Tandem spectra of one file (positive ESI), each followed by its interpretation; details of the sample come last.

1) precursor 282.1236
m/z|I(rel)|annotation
282.1245|39|precursor
196.1167|50|
195.1134|25|
188.0905|5|
187.0871|100|C11H11N2O+
178.1064|18|
177.1028|9|C10H13N2O+
175.0871|21|C10H11N2O+
150.1110|2|
136.0954|3|
108.0450|33|C6H6NO+
105.0702|2|
Interpretation: Ion formula probably C16H16N3O2+. Confidence 0.65. Observed at 11.9 min.

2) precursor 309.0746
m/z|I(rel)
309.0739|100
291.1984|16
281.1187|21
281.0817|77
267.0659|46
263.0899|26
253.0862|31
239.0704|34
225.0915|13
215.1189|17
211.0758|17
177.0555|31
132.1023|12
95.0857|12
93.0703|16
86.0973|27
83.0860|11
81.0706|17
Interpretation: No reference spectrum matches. Tentative formulas, best first: C10H17N2O7S+ 0.18. Neutral losses: CO to 281.0817, C2H2O to 267.0659. Fragments with one fitting formula: 132.1023 C6H14NO2+, 95.0857 C7H11+, 93.0703 C7H9+, 86.0973 C5H12N+, 83.0860 C6H11+, 81.0706 C6H9+. Observed at 11.9 min.

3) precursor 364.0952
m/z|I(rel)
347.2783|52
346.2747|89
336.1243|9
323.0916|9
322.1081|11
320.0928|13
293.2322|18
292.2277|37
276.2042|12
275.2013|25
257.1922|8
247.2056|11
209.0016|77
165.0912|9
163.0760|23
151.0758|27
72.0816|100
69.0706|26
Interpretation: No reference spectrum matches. No formula scored well. Fragments with one fitting formula: 72.0816 C4H10N+, 69.0706 C5H9+. Observed at 11.9 min.

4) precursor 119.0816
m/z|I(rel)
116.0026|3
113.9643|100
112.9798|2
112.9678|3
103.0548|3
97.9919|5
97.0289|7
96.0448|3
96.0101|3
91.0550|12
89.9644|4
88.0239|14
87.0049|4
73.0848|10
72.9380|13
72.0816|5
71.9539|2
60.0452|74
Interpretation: Ion formula probably C4H11N2O2+. This ion alone may not settle the call. Much of the strong signal is not assigned to this ion. Observed at 11.9 min.

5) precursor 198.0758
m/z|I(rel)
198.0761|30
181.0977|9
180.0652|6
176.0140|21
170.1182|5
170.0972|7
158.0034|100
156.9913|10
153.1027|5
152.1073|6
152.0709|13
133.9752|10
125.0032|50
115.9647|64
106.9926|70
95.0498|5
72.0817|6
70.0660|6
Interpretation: Ion formula probably C9H12NO4+. A better scan would help confirm this. Much of the strong signal is not assigned to this ion. Observed at 11.9 min.

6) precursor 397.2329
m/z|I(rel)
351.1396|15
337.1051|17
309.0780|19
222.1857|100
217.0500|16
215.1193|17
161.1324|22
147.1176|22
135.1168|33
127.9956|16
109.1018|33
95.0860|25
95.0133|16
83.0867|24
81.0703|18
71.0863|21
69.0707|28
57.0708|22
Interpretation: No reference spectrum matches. Tentative formulas, best first: C20H33N2O6+ 0.43. Fragments with one fitting formula: 147.1176 C11H15+, 135.1168 C10H15+, 109.1018 C8H13+, 95.0860 C7H11+, 95.0133 C5H3O2+, 81.0703 C6H9+, 71.0863 C5H11+, 69.0707 C5H9+, 57.0708 C4H9+. Observed at 11.9 min.

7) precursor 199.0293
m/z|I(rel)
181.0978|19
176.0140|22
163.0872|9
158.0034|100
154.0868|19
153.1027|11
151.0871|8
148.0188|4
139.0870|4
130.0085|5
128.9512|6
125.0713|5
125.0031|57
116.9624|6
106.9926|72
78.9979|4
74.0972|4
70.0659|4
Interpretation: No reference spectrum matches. No formula scored well. Observed at 11.9 min.

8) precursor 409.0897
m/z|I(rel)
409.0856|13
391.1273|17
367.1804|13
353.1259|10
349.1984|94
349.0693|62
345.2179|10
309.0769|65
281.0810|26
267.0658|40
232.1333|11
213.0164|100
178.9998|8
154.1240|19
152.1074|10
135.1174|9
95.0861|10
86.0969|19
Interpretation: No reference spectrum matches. No formula scored well. Neutral losses: C2H4O2 to 349.0693. Fragments with one fitting formula: 152.1074 C9H14NO+, 135.1174 C10H15+, 95.0861 C7H11+, 86.0969 C5H12N+. Observed at 11.8 min.

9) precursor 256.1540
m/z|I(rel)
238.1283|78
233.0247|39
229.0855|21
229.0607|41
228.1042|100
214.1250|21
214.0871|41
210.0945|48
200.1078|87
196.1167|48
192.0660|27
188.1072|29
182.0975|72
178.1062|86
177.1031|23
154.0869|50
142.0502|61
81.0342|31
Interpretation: Ion formula probably C13H22NO4+. This ion alone may not settle the call. Observed at 11.9 min.

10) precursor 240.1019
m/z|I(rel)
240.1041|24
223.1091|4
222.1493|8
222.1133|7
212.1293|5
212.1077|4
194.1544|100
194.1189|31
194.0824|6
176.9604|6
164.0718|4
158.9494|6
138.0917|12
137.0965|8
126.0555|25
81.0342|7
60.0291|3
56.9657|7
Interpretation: Ion formula probably C15H14NO2+. This ion alone may not settle the call. Observed at 11.9 min.

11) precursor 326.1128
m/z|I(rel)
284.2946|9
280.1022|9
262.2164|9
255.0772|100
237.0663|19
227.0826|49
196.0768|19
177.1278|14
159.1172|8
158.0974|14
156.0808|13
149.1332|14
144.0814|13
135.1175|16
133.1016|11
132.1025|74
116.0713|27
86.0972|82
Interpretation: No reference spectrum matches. Tentative formulas, best first: C17H16N3O4+ 0.31. Fragments with one fitting formula: 158.0974 C11H12N+, 144.0814 C10H10N+, 135.1175 C10H15+, 133.1016 C10H13+, 132.1025 C6H14NO2+, 116.0713 C5H10NO2+, 86.0972 C5H12N+. Observed at 11.9 min.

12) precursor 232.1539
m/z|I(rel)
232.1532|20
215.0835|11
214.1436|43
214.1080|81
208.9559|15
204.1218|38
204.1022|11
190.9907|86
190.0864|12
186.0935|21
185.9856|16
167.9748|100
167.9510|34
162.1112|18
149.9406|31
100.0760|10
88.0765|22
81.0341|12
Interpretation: Ion formula probably C11H22NO4+. Observed at 11.8 min.

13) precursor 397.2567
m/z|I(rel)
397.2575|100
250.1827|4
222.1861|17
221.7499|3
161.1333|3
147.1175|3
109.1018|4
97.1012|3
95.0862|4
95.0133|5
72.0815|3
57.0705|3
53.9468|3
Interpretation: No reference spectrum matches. No formula scored well. Fragments with one fitting formula: 161.1333 C12H17+, 147.1175 C11H15+, 109.1018 C8H13+, 97.1012 C7H13+, 95.0862 C7H11+, 95.0133 C5H3O2+, 72.0815 C4H10N+, 57.0705 C4H9+. Observed at 11.9 min.

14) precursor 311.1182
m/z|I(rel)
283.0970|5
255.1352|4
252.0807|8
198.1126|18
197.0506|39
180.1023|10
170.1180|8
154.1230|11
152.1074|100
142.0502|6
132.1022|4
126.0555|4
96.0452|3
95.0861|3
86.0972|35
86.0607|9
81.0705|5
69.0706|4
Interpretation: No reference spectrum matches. No formula scored well. Fragments with one fitting formula: 154.1230 C9H16NO+, 152.1074 C9H14NO+, 142.0502 C6H8NO3+, 86.0972 C5H12N+, 86.0607 C4H8NO+, 81.0705 C6H9+. Observed at 11.9 min.

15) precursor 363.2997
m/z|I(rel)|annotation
363.3013|53|precursor
346.2750|100|C22H36NO2+
320.0911|10|
319.2016|9|
292.2275|41|C18H30NO2+
275.2019|36|C18H27O2+
272.1646|12|
257.1917|7|
250.1078|9|
247.2053|14|
231.1139|25|
209.0020|25|
175.1125|9|C12H15O+
163.0754|16|C10H11O2+
151.0757|26|C9H11O2+
149.0959|8|C10H13O+
72.0816|78|C4H10N+
69.0706|17|C5H9+
Interpretation: Ion C22H39N2O2+, likely [M+H]+ of C22H38N2O2; structure open. Confidence 0.77. Observed at 11.9 min.

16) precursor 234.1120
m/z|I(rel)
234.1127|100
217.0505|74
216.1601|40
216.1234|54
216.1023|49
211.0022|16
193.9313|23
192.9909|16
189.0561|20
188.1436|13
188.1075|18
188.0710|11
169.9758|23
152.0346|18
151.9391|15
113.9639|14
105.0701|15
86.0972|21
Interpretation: Ion formula probably C13H16NO3+. Observed at 11.9 min.

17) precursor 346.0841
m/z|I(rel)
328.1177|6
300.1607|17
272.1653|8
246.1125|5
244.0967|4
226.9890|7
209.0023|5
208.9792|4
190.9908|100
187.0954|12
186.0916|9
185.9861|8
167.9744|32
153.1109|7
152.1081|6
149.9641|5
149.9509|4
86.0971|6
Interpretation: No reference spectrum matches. No formula scored well. Fragments with one fitting formula: 86.0971 C5H12N+. Observed at 11.9 min.

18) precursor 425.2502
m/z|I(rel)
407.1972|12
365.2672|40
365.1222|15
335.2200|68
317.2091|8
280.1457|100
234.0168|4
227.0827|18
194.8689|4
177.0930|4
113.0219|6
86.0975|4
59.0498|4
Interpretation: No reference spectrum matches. No formula scored well. Observed at 11.9 min.

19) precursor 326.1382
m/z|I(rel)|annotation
326.1427|16|precursor
262.2177|9|
196.0768|24|C13H10NO+
184.1340|12|
177.1284|17|
168.1025|11|C9H14NO2+
158.0968|11|C11H12N+
156.0813|14|C11H10N+
149.1332|15|
144.0811|14|C10H10N+
135.1173|15|C10H15+
133.1013|12|C10H13+
132.1024|85|
128.1076|9|C7H14NO+
121.0655|14|C8H9O+
116.0712|54|C5H10NO2+
86.0972|100|C5H12N+
72.0816|9|C4H10N+
Interpretation: Ion formula probably C19H20NO4+. Confidence 0.69. Observed at 11.9 min.

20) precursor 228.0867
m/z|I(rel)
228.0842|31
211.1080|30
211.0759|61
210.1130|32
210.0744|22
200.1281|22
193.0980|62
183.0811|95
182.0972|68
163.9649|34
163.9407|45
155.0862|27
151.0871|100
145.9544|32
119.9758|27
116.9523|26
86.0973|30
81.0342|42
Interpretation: Ion formula probably C10H14NO5+. Much of the strong signal is not assigned to this ion. Observed at 11.9 min.

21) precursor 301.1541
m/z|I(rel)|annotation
301.1555|100|precursor
299.3153|4|
286.1335|6|C16H18N2O3+•
284.1293|4|C17H18NO3+
283.2071|4|
279.0440|7|
274.1442|6|C16H20NO3+
261.0348|8|
256.1336|10|C16H18NO2+
255.2083|3|
213.1275|3|C15H17O+
123.1176|3|C9H15+
121.0650|4|C8H9O+
109.0650|4|C7H9O+
102.0918|8|C5H12NO+
81.0706|4|C6H9+
69.0705|3|C5H9+
62.0607|4|C2H8NO+
Interpretation: Ion formula probably C17H21N2O3+. Confidence 0.85. Observed at 11.9 min.

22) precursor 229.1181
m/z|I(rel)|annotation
229.1193|47|precursor
212.1100|14|
211.1086|29|C10H15N2O3+
211.0762|44|
194.0817|8|C10H12NO3+
193.0977|70|C10H13N2O2+
184.1129|11|
183.0811|71|
181.0974|11|C9H13N2O2+
175.0874|11|C10H11N2O+
165.1029|12|C9H13N2O+
155.0859|22|
151.0871|100|C8H11N2O+
149.0715|10|C8H9N2O+
139.0871|11|C7H11N2O+
105.0704|11|C8H9+
81.0343|18|C5H5O+
70.0661|8|C4H8N+
Interpretation: Ion C10H17N2O4+, likely [M+H]+ of C10H16N2O4; structure open. A better scan would help confirm this. Confidence 0.92. Observed at 11.9 min.

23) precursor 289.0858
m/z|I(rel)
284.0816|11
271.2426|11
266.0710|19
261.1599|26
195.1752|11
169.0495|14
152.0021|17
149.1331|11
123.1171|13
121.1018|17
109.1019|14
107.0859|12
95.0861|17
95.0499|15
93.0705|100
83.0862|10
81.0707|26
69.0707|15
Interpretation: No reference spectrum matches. Tentative formulas, best first: C19H13O3+ 0.57. Fragments with one fitting formula: 121.1018 C9H13+, 109.1019 C8H13+, 107.0859 C8H11+, 95.0861 C7H11+, 95.0499 C6H7O+, 93.0705 C7H9+, 83.0862 C6H11+, 81.0707 C6H9+, 69.0707 C5H9+. Observed at 11.9 min.

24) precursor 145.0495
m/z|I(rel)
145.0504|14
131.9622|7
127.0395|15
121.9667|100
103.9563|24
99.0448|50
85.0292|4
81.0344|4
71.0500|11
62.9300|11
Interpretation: Composition C6H9O4+; not identified further. Much of the strong signal is not assigned to this ion. Observed at 11.9 min.

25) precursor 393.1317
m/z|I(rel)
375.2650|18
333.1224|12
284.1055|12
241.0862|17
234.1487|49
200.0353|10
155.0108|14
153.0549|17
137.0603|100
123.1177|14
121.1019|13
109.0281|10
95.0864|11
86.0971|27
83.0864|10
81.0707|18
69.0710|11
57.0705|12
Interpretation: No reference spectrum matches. No formula scored well. Fragments with one fitting formula: 123.1177 C9H15+, 121.1019 C9H13+, 95.0864 C7H11+, 86.0971 C5H12N+, 83.0864 C6H11+, 81.0707 C6H9+, 57.0705 C4H9+. Observed at 11.9 min.

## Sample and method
Source given for the study: cereal vinegar sediment (food)
Acquired on: Q Exactive HF-X
Study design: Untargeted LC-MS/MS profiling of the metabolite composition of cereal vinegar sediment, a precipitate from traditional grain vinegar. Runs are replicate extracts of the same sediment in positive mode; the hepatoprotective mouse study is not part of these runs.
Material: cereal vinegar sediment
Method: positive mode, HSS T3, Q Exactive HF-X
Extract: 80% methanol
Data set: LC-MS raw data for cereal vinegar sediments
